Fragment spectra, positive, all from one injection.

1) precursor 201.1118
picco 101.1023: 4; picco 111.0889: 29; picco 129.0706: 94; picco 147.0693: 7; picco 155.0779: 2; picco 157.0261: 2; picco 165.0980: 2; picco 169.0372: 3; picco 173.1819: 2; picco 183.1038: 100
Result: Tentative composition C10H17O4+. This scan alone may not settle the call. RT 5.1 min.

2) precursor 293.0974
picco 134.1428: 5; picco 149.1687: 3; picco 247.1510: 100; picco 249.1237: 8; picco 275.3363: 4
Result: Tentative composition C10H17N2O8+. This ion alone may not settle the call. Much of the strong signal is not assigned to this ion. RT 5.1 min.

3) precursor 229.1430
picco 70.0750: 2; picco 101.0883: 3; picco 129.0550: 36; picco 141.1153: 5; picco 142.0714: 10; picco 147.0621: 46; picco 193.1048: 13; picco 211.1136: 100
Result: The ion is C12H21O4+. This scan alone may not settle the call. Much of the strong signal is not assigned to this ion. RT 5.1 min.

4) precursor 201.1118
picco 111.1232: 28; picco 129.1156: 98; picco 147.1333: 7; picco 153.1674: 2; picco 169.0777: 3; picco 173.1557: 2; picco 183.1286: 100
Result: Tentative composition C10H17O4+. This scan alone may not settle the call. Much of the strong signal is not assigned to this ion. RT 5.2 min.

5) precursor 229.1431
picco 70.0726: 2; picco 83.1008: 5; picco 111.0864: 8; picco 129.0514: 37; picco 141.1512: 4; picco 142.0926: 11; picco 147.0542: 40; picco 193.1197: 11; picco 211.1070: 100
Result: The ion is C12H21O4+. This scan alone may not settle the call. Much of the strong signal is not assigned to this ion. RT 5.2 min.

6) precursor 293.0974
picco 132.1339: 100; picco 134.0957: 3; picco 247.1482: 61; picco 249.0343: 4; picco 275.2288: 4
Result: Tentative composition C10H17N2O8+. This ion alone may not settle the call. Much of the strong signal is not assigned to this ion. RT 5.2 min.

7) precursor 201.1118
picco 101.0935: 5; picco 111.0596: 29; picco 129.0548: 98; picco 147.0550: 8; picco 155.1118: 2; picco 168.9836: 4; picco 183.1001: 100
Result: Tentative composition C10H17O4+. This scan alone may not settle the call. RT 5.2 min.
Annotated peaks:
  m/z 129.0548 C6H9O3+ loss of C4H8O
  m/z 183.1001 C10H15O3+ loss of H2O

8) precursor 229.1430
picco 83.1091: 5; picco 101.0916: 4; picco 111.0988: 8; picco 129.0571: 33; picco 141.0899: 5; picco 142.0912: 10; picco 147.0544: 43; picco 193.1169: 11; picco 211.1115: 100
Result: The ion is C12H21O4+. This scan alone may not settle the call. Much of the strong signal is not assigned to this ion. RT 5.2 min.

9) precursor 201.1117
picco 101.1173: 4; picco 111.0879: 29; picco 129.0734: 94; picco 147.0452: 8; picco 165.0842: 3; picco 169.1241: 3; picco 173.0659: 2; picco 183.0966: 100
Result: Tentative composition C10H17O4+. This scan alone may not settle the call. Much of the strong signal is not assigned to this ion. RT 5.2 min.

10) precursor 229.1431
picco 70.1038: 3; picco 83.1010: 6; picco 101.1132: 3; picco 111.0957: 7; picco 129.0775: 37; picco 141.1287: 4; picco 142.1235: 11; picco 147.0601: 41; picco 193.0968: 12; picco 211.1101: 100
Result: The ion is C12H21O4+. This scan alone may not settle the call. Much of the strong signal is not assigned to this ion. RT 5.2 min.

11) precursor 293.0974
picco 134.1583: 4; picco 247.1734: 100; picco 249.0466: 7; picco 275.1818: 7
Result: Tentative composition C10H17N2O8+. This ion alone may not settle the call. Much of the strong signal is not assigned to this ion. RT 5.2 min.

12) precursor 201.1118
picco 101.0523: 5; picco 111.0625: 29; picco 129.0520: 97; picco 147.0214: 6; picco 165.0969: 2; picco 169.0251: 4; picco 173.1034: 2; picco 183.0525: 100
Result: Tentative composition C10H17O4+. This scan alone may not settle the call. Much of the strong signal is not assigned to this ion. RT 5.2 min.

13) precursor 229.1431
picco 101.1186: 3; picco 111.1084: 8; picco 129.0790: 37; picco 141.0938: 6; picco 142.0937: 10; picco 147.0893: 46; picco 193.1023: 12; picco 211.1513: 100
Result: Tentative composition C12H21O4+. This scan alone may not settle the call. Much of the strong signal is not assigned to this ion. RT 5.2 min.

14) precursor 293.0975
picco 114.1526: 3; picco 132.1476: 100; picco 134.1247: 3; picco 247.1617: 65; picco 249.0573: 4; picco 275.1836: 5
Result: Tentative composition C10H17N2O8+. This ion alone may not settle the call. Much of the strong signal is not assigned to this ion. RT 5.2 min.

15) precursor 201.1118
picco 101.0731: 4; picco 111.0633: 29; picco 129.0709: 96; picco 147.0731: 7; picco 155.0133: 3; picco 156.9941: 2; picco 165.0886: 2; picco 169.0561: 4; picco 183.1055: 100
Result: Tentative composition C10H17O4+. This scan alone may not settle the call. Much of the strong signal is not assigned to this ion. RT 5.2 min.

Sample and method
Instrument: LTQ Orbitrap Velos (Thermo Scientific)
This injection: run type: pooled QC
Dataset: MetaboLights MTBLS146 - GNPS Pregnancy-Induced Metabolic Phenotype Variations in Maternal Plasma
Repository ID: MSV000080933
